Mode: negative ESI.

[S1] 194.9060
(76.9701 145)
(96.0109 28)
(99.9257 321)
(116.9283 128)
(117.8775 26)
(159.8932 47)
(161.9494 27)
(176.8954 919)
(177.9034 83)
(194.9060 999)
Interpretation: Likely inorganic or metal-containing ion. Eluted at 13.3 min. CE 77.

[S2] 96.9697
(69.9621 25)
(73.0277 24)
(76.9702 34)
(78.9592 999) <CClO2- (H2O lost)>
(79.9576 39)
(96.9698 328) <CH2ClO3- precursor>
Interpretation: Ion formula probably CH2ClO3-. A better scan would help confirm this. Eluted at 13.3 min. CE 77.
Candidates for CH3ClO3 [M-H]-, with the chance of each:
- chloromethanetriol, OC(O)(O)Cl, p=0.21
- not listed, p=0.79

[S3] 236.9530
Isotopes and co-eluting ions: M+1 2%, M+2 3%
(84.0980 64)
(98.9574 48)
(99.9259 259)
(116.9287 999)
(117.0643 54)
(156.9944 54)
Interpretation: Likely inorganic or metal-containing ion. A better scan would help confirm this. Eluted at 13.3 min. CE 77.

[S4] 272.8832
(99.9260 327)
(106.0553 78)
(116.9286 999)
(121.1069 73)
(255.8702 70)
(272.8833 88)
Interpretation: Likely inorganic or metal-containing ion. Eluted at 13.3 min. CE 77.

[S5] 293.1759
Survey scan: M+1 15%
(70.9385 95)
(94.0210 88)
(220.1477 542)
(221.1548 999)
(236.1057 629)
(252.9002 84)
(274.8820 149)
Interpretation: Tentative formulas, best first: C17H25O4-, score 0.86. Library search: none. Eluted at 13.4 min. CE 77.

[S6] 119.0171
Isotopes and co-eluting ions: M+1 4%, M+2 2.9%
(59.9674 85)
(60.9752 85) <CHOS- (C3H6O lost)>
(76.9702 545) <CHO2S- (C3H6 lost)>
(101.0063 60) <C4H5OS- (H2O lost)>
(119.0171 999) <C4H7O2S- precursor>
Interpretation: Ion formula probably C4H7O2S-. Class: Sulfonyls. Eluted at 13.4 min. CE 77.

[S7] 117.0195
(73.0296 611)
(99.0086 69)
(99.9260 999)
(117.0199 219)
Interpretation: Ion formula C4H5O4-; adduct and structure open. The spectrum may be mixed. Eluted at 13.4 min. CE 77.

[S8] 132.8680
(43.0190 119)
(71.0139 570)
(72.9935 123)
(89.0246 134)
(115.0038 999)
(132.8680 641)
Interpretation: No formula scored well. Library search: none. The spectrum may be mixed. Eluted at 13.4 min. CE 77.

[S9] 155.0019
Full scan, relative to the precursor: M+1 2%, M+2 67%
(59.0140 998) <C2H3O2- (CH4O3S lost)>
(76.9703 999) <CHO2S- (C2H6O3 lost)>
(99.9039 789)
Interpretation: Ion formula probably C3H7O5S-. Eluted at 13.4 min. CE 77.

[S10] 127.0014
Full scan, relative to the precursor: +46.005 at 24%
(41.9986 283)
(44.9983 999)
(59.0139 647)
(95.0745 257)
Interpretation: Likely salt cluster ion: C3H4O4Na-. Eluted at 13.4 min. CE 77.

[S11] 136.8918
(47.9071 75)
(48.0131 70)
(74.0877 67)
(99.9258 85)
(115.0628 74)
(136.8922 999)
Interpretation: Likely inorganic or metal-containing ion. A better scan would help confirm this. The spectrum may be mixed. Eluted at 13.4 min. CE 77.

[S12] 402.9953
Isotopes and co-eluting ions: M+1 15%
(59.0141 135) <C2H3O2->
(78.9591 999) <O3P->
(83.9258 132)
(158.9253 278)
Interpretation: [M-H]- of C9H14N2O12P2; probably Uridine 5'-diphosphate, O=c1ccn(C2OC(COP(=O)(O)OP(=O)(O)O)C(O)C2O)c(=O)[nH]1 or a near isomer. Eluted at 13.4 min. CE 77.
Candidates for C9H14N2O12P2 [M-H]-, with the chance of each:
- Uridine 5'-diphosphate, O=c1ccn(C2OC(COP(=O)(O)OP(=O)(O)O)C(O)C2O)c(=O)[nH]1, p=0.15
- O=c1ccn(C2OC(COP(=O)(O)O)C(OP(=O)(O)O)C2O)c(=O)[nH]1, p=0.05
- not listed, p=0.80

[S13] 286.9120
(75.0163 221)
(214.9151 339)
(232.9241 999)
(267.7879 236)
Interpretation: Likely inorganic or metal-containing ion. Eluted at 13.4 min. CE 77.

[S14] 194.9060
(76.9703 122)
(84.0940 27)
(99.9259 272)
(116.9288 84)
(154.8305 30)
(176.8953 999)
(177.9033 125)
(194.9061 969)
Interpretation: Likely inorganic or metal-containing ion. Eluted at 13.4 min. CE 77.

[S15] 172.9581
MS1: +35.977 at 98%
(42.9264 60)
(58.9561 49)
(76.9701 282) <CHO2S- (CH4O3S lost)>
(154.9476 999) <C2H3O4S2- (H2O lost)>
(172.9582 86) <C2H5O5S2- precursor>
Interpretation: Ion formula probably C2H5O5S2-. A better scan would help confirm this. Eluted at 13.4 min. CE 77.

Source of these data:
Source: Escherichia coli
Instrument: Thermo Orbitrap Exploris 240
Run details: treatment: untreated growth control; strain: clinical isolate; material: bacterial cell pellet; time: 2 h; timepoint: 2h; sample source: E coli bacteria medium supernatant
Title: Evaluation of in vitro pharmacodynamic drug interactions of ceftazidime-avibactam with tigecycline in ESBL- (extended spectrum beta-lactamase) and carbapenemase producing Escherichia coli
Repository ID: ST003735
